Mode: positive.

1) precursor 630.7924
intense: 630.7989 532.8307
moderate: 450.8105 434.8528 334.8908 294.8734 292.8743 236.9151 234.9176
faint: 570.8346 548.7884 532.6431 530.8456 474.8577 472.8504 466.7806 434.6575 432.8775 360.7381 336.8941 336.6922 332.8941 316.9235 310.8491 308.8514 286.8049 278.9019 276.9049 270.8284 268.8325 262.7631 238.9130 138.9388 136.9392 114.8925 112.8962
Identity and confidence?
Likely inorganic or metal-containing ion. Elutes at 25 s.

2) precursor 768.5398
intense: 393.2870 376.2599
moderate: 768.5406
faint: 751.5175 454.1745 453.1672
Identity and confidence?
Likely formula C21H33N3O3 ([2M+NH4]+, ion C42H70N7O6+). Another ion of the same compound would help confirm this. Elutes at 45 s.
Fragment ions: 768.5406 = C42H70N7O6+ (precursor); 376.2599 = C21H34N3O3+

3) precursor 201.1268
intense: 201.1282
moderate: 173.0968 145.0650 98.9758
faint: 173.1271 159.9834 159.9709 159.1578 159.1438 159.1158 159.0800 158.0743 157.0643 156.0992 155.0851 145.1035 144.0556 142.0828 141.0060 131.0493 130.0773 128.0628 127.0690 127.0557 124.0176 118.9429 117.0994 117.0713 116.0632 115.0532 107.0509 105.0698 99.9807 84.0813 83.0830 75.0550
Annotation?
Tentative composition C14H17O+. Another ion of the same compound would help confirm this. Elutes at 46 s.

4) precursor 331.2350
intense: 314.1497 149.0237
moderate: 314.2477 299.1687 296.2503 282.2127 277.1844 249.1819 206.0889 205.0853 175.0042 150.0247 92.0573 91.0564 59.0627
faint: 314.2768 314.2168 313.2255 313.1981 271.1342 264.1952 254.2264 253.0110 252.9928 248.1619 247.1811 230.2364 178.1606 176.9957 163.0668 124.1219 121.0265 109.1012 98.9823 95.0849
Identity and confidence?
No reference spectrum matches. No confident formula. Low-mass fragments fit 109.1012 C8H13+, 95.0849 C7H11+. Elutes at 50 s.

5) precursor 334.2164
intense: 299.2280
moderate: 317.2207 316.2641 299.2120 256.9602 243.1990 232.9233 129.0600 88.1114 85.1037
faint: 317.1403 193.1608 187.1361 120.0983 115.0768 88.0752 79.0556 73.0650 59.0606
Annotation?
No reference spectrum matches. No confident formula. Low-mass fragments fit 88.1114 C5H14N+, 73.0650 C4H9O+. Elutes at 65 s.

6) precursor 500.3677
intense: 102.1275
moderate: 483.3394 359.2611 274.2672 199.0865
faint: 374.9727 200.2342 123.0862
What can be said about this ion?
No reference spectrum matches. No confident formula. Neutral losses: NH3 to 483.3394. Low-mass fragments fit 102.1275 C6H16N+. Elutes at 70 s.

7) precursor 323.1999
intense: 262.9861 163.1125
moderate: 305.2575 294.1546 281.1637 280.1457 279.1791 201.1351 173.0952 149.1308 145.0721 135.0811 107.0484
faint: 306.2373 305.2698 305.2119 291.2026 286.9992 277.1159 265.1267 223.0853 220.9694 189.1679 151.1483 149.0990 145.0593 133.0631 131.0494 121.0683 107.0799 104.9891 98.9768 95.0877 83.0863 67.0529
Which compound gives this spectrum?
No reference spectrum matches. No confident formula. Low-mass fragments fit 163.1125 C11H15O+, 151.1483 C11H19+, 135.0811 C9H11O+, 83.0863 C6H11+. Elutes at 78 s.

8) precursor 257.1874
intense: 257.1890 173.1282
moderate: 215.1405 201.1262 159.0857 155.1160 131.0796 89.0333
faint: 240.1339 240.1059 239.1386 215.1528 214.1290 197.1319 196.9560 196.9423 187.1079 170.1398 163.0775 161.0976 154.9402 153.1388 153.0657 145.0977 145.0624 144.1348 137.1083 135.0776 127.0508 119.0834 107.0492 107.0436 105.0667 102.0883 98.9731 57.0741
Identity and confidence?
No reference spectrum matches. No confident formula. Neutral losses: C3H6 to 215.1405. Low-mass fragments fit 153.1388 C9H17N2+. Elutes at 82 s.

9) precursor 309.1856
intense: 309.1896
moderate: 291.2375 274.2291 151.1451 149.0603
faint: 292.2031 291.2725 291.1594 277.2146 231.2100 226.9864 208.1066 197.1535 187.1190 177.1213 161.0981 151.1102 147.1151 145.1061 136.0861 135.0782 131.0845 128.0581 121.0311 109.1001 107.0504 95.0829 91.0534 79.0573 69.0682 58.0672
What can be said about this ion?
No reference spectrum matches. No confident formula. Low-mass fragments fit 136.0861 C7H10N3+, 91.0534 C7H7+. Elutes at 93 s.

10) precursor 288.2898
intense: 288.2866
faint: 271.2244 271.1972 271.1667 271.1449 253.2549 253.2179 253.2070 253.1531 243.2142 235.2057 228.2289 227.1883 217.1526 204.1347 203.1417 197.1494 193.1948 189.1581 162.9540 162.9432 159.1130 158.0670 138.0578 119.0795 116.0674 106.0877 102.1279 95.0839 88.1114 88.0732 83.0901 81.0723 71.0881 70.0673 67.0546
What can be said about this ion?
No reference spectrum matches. No confident formula. Low-mass fragments fit 102.1279 C6H16N+, 88.1114 C5H14N+, 67.0546 C5H7+. Elutes at 98 s.

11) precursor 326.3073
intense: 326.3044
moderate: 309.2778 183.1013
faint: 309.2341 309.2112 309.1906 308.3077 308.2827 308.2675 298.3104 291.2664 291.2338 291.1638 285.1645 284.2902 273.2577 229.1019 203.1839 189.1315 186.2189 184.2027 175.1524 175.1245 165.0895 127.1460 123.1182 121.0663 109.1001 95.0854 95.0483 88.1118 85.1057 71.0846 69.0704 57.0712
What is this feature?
Tentative composition C20H40NO2+. Elutes at 98 s.

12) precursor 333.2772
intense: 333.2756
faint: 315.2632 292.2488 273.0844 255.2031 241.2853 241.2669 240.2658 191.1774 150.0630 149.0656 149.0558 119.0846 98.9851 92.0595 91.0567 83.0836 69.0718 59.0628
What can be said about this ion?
Composition C20H38NaO2+; not identified further. Another ion of the same compound would help confirm this. Elutes at 103 s.

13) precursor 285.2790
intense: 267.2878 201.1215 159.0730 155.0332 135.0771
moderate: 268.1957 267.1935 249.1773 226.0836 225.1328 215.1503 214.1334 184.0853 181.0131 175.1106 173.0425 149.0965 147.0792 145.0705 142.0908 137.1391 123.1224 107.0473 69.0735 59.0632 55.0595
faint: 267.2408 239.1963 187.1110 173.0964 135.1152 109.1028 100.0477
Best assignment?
Tentative composition C18H37O2+. Elutes at 113 s.

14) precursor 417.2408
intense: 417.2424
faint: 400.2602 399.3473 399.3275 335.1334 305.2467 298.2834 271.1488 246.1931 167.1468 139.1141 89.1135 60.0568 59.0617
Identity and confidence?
Tentative composition C23H38KO4+. Another ion of the same compound would help confirm this. Elutes at 129 s.

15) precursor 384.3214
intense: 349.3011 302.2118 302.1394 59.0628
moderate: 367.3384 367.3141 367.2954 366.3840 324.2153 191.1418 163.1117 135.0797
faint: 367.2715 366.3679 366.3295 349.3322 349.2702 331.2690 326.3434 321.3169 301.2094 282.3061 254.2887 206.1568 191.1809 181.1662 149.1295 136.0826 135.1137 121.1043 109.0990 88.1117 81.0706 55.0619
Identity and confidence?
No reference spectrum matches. No confident formula. Neutral losses: NH3 to 367.2954. Low-mass fragments fit 88.1117 C5H14N+, 81.0706 C6H9+. Elutes at 137 s.

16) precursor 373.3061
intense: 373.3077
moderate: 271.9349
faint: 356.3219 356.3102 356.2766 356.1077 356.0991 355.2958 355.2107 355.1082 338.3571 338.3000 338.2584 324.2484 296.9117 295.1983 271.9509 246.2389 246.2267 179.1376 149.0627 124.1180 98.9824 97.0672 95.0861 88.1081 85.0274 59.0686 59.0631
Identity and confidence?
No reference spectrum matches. No confident formula. Neutral losses: H2O to 355.2958. Low-mass fragments fit 95.0861 C7H11+. Elutes at 145 s.

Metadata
Source: Mus musculus
Study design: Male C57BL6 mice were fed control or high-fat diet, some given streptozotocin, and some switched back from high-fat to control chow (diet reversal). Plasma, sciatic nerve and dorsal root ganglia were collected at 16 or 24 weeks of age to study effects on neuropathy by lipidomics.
Strain: C57BL/6
Treatment: high-fat diet, diet reversed to control
Time: 24 weeks of age
Material: sciatic nerve
Project: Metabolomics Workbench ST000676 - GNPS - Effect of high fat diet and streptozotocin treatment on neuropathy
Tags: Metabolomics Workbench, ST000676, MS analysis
